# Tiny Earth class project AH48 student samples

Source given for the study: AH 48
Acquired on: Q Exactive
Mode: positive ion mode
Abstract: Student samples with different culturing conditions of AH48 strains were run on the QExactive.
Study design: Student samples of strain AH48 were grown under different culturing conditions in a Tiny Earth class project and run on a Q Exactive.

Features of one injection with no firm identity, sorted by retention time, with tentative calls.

spec = Spectrum(title="F1", precursorMz=412.2679, rtSeconds=409, chargeState="1+", masses=[412.2682, 394.2566, 350.2690, 307.2253, 205.1635, 164.9955, 128.0325, 82.9444], heights=[100, 15, 9, 17, 6, 5, 7, 5], annotation=["C20H39NNaO6+ (precursor)", "C20H37NNaO5+ (loss of H2O)", "C19H37NNaO3+ (loss of CH2O3)", "C17H32NaO3+", "", "", "C3H7NNaO3+", ""])
Interpretation: Tentative composition C20H39NNaO6+. (p = 0.85).
Ranked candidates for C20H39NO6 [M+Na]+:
  sphingofungin B, CCCCCCC(O)CCCCCCC=CC(O)C(O)C(O)C(N)C(=O)O (0.22)
  something else (0.78)

spec = Spectrum(title="F2", precursorMz=441.1558, rtSeconds=597, chargeState="1+", masses=[293.1390, 253.1079, 225.0764, 217.0865, 207.0655, 149.0237, 69.0703], heights=[100, 17, 15, 6, 20, 25, 8], annotation=["C16H21O5+", "C13H17O5+", "C11H13O5+", "C13H13O3+", "C11H11O4+", "C8H5O3+", "C5H9+"])
Interpretation: Tentatively pharacine, O=C1OCCCCOC(=O)c2ccc(cc2)C(=O)OCCCCOC(=O)c2ccc1cc2 (C24H24O8, [M+H]+). (p = 0.57)

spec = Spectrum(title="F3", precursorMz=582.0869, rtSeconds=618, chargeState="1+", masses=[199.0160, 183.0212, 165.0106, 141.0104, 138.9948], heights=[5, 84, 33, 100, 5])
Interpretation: Ranked ion formulas (unconfirmed): C20H25NO17P+ (97% of fragment height).

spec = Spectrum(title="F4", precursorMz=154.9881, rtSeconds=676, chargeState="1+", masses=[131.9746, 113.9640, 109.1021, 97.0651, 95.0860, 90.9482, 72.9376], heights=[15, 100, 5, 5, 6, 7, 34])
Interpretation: Likely inorganic or metal-containing ion. (p = 0.80)
